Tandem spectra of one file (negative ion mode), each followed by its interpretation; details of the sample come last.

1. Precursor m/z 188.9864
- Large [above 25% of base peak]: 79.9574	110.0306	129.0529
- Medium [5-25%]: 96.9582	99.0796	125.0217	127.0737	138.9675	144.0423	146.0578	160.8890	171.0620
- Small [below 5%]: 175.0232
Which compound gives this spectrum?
Tentative composition C6H5O5S-. Much of the strong signal is not assigned to this ion. Energy setting: 35.

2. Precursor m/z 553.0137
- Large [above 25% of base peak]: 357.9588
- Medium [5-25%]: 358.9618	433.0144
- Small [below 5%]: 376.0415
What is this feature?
Likely inorganic or metal-containing ion. (p = 0.65). Energy setting: 35.

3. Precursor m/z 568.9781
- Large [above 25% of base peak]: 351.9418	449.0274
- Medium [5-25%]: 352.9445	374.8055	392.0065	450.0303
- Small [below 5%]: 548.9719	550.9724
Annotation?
Likely inorganic or metal-containing ion. (p = 0.65). Energy setting: 35.

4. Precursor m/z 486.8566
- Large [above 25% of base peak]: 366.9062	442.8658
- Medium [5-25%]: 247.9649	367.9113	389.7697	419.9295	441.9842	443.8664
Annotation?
Likely inorganic or metal-containing ion. (p = 0.65). Energy setting: 35.

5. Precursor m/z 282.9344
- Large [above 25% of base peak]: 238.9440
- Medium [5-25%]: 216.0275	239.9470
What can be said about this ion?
Likely formula C9H7Cl3O4 ([M-H]-, ion C9H6Cl3O4-). (p = 0.72). Energy setting: 35.
Structure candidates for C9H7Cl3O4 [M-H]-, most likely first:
2,4,6-trichloro-3,5-dimethoxybenzoic acid, COc1c(Cl)c(OC)c(Cl)c(C(=O)O)c1Cl: 19%
COc1c(Cl)c(Cl)c(C(=O)O)c(Cl)c1OC (in silico): 5%
COc1c(Cl)c(Cl)c(OC)c(C(=O)O)c1Cl (in silico): 4%
not listed: 72%
Assigned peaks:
238.9440 C8H6Cl3O2- loss of CO2

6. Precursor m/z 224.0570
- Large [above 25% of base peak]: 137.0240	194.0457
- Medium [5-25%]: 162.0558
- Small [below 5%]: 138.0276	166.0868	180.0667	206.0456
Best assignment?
[M-H]- of C10H11NO5; best candidate, uncertain: Madurastatin B2, O=C(NC(CO)C(=O)O)c1ccccc1O. (p = 0.57). Energy setting: 35.
Structure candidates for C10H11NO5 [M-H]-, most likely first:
Madurastatin B2, O=C(NC(CO)C(=O)O)c1ccccc1O: 57%
2-[(2,3-dihydroxybenzoyl)amino]propanoic acid, CC(NC(=O)c1cccc(O)c1O)C(=O)O: 3%
not listed: 40%
Assigned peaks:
137.0240 C7H5O3- loss of C3H5NO2
162.0558 C9H8NO2- loss of CH2O3
180.0667 C9H10NO3- loss of CO2
194.0457 C9H8NO4- loss of CH2O
206.0456 C10H8NO4- loss of H2O

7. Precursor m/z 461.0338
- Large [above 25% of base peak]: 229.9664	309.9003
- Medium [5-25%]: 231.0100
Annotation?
Likely inorganic or metal-containing ion. (p = 0.65). Energy setting: 35.

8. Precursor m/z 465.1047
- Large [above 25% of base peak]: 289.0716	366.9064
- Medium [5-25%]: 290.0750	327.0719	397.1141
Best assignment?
Tentative composition C21H21O12-. (p = 0.53). Energy setting: 35.
Structure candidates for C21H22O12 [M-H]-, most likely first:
O=C(CCc1ccc(OC2OC(C(=O)O)C(O)C(O)C2O)cc1)c1c(O)cc(O)c(O)c1O: 11%
not listed: 89%
Assigned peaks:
289.0716 C15H13O6-
327.0719 C14H15O9-

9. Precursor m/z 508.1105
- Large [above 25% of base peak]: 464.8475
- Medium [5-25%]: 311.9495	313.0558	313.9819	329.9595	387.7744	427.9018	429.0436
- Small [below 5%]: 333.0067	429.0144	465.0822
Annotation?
Likely inorganic or metal-containing ion. (p = 0.65). Energy setting: 35.

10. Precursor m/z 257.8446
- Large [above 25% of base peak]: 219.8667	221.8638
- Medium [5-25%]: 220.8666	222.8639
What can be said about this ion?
Likely inorganic or metal-containing ion. (p = 0.80). Energy setting: 35.

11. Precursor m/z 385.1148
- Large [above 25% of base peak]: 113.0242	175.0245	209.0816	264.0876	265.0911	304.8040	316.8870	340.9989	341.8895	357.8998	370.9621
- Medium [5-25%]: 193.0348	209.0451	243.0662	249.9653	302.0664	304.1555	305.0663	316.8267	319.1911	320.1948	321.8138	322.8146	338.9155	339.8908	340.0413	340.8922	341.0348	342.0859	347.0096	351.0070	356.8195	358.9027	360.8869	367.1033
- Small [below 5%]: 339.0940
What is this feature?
Tentative composition C17H21O10-. Energy setting: 35.

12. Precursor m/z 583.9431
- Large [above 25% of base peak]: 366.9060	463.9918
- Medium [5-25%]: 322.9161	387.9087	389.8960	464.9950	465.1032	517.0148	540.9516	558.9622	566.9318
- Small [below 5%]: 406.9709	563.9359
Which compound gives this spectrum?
Likely inorganic or metal-containing ion. (p = 0.65). Energy setting: 35.

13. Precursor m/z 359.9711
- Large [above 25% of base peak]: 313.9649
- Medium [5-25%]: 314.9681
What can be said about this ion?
Likely inorganic or metal-containing ion. (p = 0.80). Energy setting: 35.

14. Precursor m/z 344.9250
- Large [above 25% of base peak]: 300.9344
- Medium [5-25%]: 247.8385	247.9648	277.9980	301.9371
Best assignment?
Likely inorganic or metal-containing ion. (p = 0.65). Energy setting: 35.

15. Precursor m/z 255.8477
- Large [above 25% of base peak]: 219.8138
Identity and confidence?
Likely inorganic or metal-containing ion. A better scan would help confirm this. (p = 0.78). Energy setting: 35.
